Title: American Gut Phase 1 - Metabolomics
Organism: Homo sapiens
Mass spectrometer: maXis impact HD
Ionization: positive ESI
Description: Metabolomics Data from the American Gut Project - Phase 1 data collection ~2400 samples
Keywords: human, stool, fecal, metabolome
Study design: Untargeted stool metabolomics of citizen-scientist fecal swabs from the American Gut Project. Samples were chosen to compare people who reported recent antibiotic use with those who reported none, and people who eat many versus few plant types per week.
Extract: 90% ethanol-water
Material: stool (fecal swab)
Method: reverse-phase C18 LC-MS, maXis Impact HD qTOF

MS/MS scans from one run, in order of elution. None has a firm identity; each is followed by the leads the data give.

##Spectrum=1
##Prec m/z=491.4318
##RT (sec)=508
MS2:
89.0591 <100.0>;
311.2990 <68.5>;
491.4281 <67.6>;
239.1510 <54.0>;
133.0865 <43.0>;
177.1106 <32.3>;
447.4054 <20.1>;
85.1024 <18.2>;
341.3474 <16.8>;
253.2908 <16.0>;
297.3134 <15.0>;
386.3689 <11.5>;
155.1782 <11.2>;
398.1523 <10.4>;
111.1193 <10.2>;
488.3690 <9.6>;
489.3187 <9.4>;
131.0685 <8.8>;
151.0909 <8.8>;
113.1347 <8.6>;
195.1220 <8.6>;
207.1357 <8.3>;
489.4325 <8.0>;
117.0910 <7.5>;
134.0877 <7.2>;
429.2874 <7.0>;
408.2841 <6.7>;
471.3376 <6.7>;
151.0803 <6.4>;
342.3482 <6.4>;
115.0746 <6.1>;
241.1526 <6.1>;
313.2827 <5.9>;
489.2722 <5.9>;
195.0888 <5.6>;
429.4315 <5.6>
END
C28H59O6+; most likely C28H58O6 as [M+H]+. No structure assigned.

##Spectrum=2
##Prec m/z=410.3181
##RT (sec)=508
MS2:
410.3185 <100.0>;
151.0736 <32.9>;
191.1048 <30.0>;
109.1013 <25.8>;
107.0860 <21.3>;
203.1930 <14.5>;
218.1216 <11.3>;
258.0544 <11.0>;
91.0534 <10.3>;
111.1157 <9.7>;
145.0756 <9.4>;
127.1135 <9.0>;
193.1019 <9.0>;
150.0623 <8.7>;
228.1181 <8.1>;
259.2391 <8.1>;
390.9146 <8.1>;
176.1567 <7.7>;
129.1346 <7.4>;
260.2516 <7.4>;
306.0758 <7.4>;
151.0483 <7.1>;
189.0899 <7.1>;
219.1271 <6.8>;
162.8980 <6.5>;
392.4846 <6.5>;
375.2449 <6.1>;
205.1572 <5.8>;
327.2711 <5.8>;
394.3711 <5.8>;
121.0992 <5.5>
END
Small ions: 145.0756 C9H9N2+, 111.1157 C8H15+, 109.1013 C8H13+, 91.0534 C7H7+. Often a marker: 91.0534 (benzyl or tropylium); isomers are possible. No formula scored well. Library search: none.

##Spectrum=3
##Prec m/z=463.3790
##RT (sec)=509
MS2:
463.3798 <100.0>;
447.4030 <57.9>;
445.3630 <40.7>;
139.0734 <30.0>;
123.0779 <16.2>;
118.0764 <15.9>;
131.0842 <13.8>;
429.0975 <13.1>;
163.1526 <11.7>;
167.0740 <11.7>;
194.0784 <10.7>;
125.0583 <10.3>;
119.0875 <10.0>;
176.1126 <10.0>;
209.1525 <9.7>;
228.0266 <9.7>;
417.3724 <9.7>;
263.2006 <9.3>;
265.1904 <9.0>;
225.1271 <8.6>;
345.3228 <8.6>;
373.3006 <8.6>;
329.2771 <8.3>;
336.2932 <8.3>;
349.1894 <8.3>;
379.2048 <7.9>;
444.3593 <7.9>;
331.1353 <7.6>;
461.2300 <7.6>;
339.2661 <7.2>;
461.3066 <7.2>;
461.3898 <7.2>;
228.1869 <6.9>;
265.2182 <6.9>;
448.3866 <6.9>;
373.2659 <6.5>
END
Precursor loses CH2O2 to 417.3724. Small ions: 131.0842 C10H11+. No formula scored well. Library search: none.

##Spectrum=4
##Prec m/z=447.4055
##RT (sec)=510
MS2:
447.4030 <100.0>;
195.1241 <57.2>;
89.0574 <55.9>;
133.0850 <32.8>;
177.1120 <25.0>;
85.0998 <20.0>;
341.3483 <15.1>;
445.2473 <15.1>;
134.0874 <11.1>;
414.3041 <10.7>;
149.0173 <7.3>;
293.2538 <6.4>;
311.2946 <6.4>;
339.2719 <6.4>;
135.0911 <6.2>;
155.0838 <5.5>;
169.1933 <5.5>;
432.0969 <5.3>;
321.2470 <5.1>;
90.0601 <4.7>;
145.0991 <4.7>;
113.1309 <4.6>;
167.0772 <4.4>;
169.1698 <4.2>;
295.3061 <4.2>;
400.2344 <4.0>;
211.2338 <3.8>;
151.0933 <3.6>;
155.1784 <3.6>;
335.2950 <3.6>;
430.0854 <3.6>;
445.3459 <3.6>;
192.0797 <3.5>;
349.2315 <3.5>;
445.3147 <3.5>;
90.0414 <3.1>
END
Tentative composition C26H55O5+. A better scan would help confirm this.

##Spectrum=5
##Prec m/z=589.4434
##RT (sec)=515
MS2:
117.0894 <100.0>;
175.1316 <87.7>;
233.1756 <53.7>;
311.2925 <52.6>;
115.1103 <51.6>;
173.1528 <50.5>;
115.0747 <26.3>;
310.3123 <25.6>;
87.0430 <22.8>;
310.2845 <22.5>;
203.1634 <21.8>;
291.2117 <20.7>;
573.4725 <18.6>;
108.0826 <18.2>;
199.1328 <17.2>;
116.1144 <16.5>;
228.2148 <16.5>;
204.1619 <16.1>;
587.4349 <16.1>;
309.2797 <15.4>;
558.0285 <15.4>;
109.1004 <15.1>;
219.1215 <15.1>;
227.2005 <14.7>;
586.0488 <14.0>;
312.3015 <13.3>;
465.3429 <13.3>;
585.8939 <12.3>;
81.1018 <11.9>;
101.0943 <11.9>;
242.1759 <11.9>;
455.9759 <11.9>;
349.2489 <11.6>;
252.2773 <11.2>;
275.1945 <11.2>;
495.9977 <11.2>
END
Tentative composition C36H61O6+. A better scan would help confirm this.

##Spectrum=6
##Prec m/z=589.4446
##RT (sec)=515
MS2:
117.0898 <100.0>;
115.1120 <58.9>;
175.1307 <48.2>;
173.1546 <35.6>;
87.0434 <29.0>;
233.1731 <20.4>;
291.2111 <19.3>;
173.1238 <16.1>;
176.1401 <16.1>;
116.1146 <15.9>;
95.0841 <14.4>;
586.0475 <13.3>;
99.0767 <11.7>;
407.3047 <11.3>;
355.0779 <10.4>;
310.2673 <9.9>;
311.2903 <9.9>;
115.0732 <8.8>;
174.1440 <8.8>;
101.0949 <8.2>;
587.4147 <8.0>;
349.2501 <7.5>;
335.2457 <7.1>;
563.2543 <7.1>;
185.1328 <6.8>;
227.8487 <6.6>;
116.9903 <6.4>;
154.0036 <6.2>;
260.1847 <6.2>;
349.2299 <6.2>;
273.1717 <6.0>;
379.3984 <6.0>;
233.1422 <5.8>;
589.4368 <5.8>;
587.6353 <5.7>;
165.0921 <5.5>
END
Tentative composition C36H61O6+. A better scan would help confirm this. Estimated probability 0.85.
Peak assignments: 87.0434 C4H7O2+; 101.0949 C6H13O+; 115.1120 C7H15O+; 117.0898 C6H13O2+; 233.1731 C12H25O4+; 589.4368 precursor

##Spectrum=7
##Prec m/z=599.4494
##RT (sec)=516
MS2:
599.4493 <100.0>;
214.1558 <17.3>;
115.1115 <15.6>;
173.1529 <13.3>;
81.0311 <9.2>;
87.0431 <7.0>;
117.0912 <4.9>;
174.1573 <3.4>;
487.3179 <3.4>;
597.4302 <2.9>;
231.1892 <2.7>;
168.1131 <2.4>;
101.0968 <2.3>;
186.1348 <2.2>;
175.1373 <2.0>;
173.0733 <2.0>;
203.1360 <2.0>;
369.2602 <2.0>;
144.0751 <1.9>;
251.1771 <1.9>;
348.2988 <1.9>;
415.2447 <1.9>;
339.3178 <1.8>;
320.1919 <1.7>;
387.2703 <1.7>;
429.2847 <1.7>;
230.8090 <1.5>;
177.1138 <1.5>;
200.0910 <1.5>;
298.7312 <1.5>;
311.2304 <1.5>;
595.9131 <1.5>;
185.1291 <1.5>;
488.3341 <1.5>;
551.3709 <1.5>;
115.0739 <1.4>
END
Tentative composition C32H64NaO8+. Another ion of the same compound would help confirm this. Estimated probability 0.67.
Peak assignments: 81.0311 C3H6NaO+; 87.0431 C4H7O2+; 115.0739 C6H11O2+; 115.1115 C7H15O+; 117.0912 C6H13O2+; 173.1529 C10H21O2+; 369.2602 C19H38NaO5+; 599.4493 precursor

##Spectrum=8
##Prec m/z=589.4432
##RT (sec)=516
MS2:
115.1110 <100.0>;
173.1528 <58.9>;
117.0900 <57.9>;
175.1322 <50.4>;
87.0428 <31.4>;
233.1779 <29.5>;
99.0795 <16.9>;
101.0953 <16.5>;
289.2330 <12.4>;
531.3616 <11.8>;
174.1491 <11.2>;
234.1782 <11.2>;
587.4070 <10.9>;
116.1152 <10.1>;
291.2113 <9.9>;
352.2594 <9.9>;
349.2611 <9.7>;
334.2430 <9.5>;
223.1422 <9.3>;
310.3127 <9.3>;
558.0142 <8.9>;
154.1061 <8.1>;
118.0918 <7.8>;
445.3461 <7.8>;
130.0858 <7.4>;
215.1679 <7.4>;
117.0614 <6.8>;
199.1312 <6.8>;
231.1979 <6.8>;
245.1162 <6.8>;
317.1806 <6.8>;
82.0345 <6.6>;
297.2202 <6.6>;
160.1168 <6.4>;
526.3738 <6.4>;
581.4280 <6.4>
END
Tentative composition C36H61O6+. A better scan would help confirm this. Estimated probability 0.83.
Peak assignments: 87.0428 C4H7O2+; 99.0795 C6H11O+; 101.0953 C6H13O+; 115.1110 C7H15O+; 117.0900 C6H13O2+; 173.1528 C10H21O2+; 175.1322 C9H19O3+; 199.1312 C11H19O3+; 245.1162 C15H17O3+; 297.2202 C21H29O+

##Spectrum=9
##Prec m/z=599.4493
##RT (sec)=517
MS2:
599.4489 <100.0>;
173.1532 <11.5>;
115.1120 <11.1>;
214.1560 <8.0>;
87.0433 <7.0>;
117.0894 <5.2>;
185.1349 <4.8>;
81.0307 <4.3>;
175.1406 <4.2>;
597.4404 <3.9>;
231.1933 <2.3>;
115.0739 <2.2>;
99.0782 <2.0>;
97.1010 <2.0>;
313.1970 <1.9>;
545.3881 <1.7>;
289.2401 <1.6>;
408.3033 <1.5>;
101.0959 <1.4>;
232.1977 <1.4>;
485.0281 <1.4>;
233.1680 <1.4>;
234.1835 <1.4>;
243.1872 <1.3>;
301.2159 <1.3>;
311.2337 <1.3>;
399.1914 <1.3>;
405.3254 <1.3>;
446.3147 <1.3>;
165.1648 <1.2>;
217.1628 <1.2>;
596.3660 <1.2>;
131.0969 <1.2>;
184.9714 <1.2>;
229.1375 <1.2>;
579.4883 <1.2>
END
Tentative composition C32H64NaO8+. Another ion of the same compound would help confirm this. Estimated probability 0.71.
Peak assignments: 81.0307 C3H6NaO+; 87.0433 C4H7O2+; 97.1010 C7H13+; 101.0959 C6H13O+; 115.0739 C6H11O2+; 115.1120 C7H15O+; 173.1532 C10H21O2+; 231.1933 C13H27O3+; 301.2159 C20H29O2+; 313.1970 C15H30NaO5+; 599.4489 precursor

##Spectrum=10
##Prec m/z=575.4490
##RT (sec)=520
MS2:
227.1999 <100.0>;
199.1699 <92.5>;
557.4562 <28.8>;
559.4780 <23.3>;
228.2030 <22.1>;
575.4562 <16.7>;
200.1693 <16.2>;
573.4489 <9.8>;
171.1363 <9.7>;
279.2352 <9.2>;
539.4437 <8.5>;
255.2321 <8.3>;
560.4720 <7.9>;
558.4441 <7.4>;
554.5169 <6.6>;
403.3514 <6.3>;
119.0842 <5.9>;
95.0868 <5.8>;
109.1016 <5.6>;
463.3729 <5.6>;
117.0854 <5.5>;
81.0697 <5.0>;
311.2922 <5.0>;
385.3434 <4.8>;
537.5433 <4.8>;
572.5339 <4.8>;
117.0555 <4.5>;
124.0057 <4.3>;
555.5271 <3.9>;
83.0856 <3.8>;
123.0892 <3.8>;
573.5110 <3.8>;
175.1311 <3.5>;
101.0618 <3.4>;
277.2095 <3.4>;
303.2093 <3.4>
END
Tentative composition C32H63O8+. A better scan would help confirm this.

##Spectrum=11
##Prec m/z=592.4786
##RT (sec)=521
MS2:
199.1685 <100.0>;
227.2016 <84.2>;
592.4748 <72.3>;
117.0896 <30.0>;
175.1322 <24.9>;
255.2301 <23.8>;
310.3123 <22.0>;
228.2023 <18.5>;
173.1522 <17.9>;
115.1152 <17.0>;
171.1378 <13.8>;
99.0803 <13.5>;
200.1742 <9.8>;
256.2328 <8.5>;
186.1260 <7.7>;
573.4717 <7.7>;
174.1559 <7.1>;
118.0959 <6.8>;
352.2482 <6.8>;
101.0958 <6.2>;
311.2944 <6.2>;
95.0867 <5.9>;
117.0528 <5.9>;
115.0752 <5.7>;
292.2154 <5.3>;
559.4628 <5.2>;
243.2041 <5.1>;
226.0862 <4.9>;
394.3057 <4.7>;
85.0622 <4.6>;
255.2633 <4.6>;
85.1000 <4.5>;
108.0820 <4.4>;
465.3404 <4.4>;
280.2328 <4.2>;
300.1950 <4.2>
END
Tentative composition C32H66NO8+. A better scan would help confirm this. Estimated probability 0.78.
Peak assignments: 85.1000 C6H13+; 99.0803 C6H11O+; 101.0958 C6H13O+; 115.0752 C6H11O2+; 117.0896 C6H13O2+; 171.1378 C10H19O2+; 173.1522 C10H21O2+; 175.1322 C9H19O3+; 186.1260 C13H16N+; 199.1685 C12H23O2+; 255.2301 C16H31O2+; 300.1950 C19H26NO2+; 311.2944 C20H39O2+; 465.3404 C24H49O8+; 592.4748 precursor

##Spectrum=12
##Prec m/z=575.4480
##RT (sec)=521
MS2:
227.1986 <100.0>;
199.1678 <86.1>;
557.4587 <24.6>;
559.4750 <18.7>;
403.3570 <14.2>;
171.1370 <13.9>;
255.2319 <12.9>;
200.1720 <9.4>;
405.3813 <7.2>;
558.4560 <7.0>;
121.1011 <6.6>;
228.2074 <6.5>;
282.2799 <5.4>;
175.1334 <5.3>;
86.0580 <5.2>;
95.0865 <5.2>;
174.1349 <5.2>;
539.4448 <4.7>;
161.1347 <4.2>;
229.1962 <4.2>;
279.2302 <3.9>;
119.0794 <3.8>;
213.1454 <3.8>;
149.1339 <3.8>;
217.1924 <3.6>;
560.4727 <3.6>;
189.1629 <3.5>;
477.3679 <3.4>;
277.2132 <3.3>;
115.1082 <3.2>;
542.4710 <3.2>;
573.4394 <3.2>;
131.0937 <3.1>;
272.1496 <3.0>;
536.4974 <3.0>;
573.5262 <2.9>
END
Tentative composition C32H63O8+. A better scan would help confirm this. Estimated probability 0.73.
Peak assignments: 121.1011 C9H13+; 171.1370 C10H19O2+; 199.1678 C12H23O2+; 227.1986 C14H27O2+; 255.2319 C16H31O2+

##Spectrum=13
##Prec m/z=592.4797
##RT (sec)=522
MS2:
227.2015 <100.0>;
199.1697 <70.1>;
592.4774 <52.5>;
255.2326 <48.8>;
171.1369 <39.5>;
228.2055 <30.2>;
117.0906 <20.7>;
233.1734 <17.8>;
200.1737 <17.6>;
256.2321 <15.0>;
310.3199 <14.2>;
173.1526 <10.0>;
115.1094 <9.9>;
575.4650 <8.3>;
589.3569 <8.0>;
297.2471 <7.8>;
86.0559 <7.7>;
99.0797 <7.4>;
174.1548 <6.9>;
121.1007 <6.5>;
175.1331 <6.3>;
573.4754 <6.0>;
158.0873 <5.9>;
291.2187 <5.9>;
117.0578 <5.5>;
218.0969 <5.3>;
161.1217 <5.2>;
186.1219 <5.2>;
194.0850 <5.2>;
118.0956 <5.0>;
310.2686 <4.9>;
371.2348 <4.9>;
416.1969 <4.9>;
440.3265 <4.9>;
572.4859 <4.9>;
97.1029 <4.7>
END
Tentative composition C32H66NO8+. Another ion of the same compound would help confirm this.

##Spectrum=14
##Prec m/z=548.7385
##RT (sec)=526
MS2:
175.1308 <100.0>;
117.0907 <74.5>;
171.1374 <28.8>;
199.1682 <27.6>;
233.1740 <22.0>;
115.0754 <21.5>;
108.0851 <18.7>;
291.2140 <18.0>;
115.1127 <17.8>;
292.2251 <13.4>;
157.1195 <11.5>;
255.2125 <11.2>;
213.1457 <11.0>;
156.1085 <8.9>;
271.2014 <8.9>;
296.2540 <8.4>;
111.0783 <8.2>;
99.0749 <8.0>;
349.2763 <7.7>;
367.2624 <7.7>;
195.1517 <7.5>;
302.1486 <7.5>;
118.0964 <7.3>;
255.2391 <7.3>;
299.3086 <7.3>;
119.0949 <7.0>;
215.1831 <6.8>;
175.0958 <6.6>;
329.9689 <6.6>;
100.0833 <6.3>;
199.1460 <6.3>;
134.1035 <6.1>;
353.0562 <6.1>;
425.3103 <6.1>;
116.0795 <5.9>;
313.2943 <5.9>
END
Small ions: 171.1374 C10H19O2+, 117.0907 C6H13O2+, 115.0754 C6H11O2+. No formula scored well. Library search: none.

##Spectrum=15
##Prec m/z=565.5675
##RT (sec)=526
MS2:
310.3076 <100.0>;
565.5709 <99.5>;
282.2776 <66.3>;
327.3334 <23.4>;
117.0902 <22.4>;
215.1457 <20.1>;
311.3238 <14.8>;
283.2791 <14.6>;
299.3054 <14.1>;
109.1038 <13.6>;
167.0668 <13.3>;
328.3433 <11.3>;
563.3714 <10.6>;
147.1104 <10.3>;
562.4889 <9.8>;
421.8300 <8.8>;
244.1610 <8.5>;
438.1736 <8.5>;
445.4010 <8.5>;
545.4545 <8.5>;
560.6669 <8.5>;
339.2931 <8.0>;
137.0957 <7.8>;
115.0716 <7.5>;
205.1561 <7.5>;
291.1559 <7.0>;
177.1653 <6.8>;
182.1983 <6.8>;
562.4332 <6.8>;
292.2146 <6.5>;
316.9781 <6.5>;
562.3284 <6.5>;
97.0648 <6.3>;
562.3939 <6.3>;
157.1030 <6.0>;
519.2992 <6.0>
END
Small ions: 137.0957 C9H13O+, 97.0648 C6H9O+. Ranked ion formulas (unconfirmed): C36H73N2O2+ (score 0.20, explains 37%). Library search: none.

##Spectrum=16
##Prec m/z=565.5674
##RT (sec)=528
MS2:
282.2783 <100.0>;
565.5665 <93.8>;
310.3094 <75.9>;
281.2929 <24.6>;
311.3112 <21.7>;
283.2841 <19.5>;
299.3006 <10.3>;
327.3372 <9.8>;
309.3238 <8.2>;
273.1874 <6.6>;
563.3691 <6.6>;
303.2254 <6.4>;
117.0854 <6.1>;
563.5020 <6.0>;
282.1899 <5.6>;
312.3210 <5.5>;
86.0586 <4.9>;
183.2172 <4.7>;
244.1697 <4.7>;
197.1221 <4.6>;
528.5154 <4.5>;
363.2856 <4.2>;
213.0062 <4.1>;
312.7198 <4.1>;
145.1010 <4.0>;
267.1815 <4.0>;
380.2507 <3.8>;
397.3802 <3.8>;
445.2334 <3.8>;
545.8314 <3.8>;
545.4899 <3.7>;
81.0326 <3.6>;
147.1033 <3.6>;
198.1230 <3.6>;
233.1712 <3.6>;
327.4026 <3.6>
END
Tentatively N-[2-(hexadecanoylamino)ethyl]octadecanamide, CCCCCCCCCCCCCCCCCC(=O)NCCNC(=O)CCCCCCCCCCCCCCC or a related isomer (C36H72N2O2, [M+H]+). Estimated probability 0.61.
Candidates for C36H72N2O2 [M+H]+, with the chance of each: N-[2-(hexadecanoylamino)ethyl]octadecanamide, CCCCCCCCCCCCCCCCCC(=O)NCCNC(=O)CCCCCCCCCCCCCCC (0.61); other (0.39)
Peak assignments: 281.2929 C18H37N2+; 282.2783 C18H36NO+; 309.3238 C20H41N2+; 310.3094 C20H40NO+; 565.5665 precursor
